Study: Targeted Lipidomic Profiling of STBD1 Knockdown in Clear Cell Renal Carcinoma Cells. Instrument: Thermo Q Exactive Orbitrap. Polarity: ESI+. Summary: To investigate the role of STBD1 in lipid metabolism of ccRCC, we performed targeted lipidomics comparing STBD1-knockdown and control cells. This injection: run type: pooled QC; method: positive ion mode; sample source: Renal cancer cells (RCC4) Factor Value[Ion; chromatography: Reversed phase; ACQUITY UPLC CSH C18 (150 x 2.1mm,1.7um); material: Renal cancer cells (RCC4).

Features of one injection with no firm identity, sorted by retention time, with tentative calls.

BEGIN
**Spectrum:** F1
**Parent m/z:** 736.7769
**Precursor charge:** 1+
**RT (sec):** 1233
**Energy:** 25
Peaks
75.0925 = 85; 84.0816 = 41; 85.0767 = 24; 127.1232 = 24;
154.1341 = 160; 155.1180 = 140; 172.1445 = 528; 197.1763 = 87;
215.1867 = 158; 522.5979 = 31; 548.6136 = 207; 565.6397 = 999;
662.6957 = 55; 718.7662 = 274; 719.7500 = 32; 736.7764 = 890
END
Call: Low-mass fragments fit 154.1341 C8H16N3+, 75.0925 C3H11N2+. Formula: undetermined. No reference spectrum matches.

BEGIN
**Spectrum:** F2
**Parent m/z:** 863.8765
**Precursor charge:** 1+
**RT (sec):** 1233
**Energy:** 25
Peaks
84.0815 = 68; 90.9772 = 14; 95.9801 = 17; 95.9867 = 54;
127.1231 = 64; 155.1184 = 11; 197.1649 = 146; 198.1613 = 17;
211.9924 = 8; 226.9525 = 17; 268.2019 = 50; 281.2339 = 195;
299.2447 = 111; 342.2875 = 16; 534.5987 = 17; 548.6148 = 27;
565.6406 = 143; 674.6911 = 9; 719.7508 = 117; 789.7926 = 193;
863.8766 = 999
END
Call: Low-mass fragments fit 155.1184 C8H15N2O+, 127.1231 C7H15N2+, 84.0815 C5H10N+. Often a marker: 84.0815 (lysine or pipecolate immonium); isomers are possible. Formula: undetermined. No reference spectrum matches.

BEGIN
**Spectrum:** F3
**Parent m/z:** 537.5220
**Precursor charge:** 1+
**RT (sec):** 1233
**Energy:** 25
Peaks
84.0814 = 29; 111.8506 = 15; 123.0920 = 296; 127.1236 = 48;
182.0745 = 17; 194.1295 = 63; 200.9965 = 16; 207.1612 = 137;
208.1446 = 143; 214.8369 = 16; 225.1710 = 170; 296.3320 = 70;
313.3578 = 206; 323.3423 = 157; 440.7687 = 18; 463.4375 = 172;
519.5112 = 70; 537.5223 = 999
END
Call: Low-mass fragments fit 127.1236 C7H15N2+, 123.0920 C7H11N2+, 84.0814 C5H10N+. Formula: undetermined. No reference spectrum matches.

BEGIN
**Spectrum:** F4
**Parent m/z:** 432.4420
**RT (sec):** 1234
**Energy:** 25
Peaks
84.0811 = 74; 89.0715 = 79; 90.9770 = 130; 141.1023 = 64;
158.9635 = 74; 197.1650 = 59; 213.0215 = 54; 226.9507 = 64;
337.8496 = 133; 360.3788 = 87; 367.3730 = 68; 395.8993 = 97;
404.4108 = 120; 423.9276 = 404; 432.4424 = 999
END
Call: Reads as multiply charged ion. Another ion of the same compound would help confirm this.

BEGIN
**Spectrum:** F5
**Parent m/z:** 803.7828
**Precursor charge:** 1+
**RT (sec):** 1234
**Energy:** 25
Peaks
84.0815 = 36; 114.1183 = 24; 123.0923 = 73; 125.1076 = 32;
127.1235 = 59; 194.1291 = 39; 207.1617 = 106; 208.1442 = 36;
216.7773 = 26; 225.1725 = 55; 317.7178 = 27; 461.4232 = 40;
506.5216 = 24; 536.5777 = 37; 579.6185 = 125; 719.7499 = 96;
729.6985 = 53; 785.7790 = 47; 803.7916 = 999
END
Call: Low-mass fragments fit 127.1235 C7H15N2+, 125.1076 C7H13N2+, 123.0923 C7H11N2+, 84.0815 C5H10N+. Often a marker: 84.0815 (lysine or pipecolate immonium); isomers are possible. Formula: undetermined. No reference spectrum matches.

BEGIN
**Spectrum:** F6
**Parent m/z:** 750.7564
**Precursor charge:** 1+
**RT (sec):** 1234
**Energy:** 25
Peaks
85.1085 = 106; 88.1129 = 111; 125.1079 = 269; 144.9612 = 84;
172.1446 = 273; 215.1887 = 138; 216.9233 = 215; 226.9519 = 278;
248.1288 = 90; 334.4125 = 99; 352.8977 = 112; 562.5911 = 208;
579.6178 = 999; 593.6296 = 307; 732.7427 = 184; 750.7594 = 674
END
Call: Low-mass fragments fit 125.1079 C7H13N2+, 88.1129 C5H14N+. Formula: undetermined. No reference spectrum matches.

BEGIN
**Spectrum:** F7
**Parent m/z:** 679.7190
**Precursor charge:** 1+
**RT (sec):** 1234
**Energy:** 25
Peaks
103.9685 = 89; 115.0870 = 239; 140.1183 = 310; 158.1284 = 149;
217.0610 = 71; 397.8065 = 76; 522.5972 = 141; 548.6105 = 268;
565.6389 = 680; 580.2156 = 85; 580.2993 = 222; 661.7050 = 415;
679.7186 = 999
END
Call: Reads as inorganic or metal-containing ion.

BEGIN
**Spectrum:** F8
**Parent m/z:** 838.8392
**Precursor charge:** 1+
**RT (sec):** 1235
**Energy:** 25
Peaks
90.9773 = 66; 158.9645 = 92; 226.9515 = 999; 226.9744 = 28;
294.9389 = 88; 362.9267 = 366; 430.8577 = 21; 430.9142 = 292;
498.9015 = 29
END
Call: Likely salt cluster ion: C12H8O20F6Na11+.

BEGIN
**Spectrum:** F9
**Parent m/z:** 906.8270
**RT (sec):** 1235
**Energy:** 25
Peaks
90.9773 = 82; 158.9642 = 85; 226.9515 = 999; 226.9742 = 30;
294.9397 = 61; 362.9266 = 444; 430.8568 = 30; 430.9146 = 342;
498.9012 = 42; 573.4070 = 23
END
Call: Likely salt cluster ion: C13H13O26Na14+.

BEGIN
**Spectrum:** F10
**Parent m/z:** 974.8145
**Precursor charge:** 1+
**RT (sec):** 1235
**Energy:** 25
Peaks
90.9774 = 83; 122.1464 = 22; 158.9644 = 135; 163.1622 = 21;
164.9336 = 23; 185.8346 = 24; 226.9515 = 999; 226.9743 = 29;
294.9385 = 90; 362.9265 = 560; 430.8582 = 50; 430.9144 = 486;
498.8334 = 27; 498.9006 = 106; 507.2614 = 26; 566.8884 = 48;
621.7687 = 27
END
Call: Likely salt cluster ion: C14H10O24F6Na13+.

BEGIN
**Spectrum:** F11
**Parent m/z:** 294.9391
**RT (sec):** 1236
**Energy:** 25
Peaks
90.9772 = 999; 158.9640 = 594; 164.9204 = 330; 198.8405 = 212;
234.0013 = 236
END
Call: Reads as inorganic or metal-containing ion. The spectrum may be mixed.

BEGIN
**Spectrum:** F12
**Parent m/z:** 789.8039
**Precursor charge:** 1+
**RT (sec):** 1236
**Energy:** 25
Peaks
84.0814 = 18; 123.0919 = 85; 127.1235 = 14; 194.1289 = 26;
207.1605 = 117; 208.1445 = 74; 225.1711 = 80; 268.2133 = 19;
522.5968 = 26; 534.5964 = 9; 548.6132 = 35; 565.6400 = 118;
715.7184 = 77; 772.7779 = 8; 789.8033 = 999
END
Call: Low-mass fragments fit 127.1235 C7H15N2+, 123.0919 C7H11N2+, 84.0814 C5H10N+. Often a marker: 84.0814 (lysine or pipecolate immonium); isomers are possible. Formula: undetermined. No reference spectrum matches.

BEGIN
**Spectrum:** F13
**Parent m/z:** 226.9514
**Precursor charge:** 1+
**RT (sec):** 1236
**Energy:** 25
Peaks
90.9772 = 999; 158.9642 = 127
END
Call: Likely salt cluster ion: C3HO4F3Na3+.

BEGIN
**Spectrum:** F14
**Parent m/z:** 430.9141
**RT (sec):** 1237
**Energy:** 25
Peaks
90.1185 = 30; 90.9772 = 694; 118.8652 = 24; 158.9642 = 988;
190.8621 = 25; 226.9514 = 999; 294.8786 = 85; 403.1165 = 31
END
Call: Likely salt cluster ion: C6H6O12Na7+.

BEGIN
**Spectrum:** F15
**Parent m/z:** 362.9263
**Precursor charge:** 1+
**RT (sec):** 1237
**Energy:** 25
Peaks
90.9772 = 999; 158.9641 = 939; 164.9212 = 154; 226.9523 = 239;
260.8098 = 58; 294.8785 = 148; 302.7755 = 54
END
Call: Likely salt cluster ion: C5H5O10Na6+.

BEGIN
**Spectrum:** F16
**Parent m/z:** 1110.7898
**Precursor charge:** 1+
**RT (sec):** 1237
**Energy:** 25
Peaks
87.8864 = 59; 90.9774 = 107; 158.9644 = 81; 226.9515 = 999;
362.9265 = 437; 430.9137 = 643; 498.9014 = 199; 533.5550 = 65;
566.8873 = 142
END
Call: Likely salt cluster ion: C16H12O28F6Na15+.

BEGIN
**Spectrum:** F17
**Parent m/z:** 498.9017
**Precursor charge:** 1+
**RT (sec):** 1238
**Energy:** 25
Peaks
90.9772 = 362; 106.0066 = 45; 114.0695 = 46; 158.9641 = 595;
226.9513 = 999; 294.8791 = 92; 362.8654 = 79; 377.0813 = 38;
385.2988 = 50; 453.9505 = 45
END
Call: Likely salt cluster ion: C7H3O10F6Na6+.

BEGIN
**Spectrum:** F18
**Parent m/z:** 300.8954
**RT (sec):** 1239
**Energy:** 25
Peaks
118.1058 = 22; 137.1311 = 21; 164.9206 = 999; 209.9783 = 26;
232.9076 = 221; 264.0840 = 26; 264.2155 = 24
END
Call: Reads as inorganic or metal-containing ion.

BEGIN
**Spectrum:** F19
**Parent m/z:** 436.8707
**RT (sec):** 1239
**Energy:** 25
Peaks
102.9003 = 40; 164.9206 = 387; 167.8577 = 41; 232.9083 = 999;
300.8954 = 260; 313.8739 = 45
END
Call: Reads as inorganic or metal-containing ion.
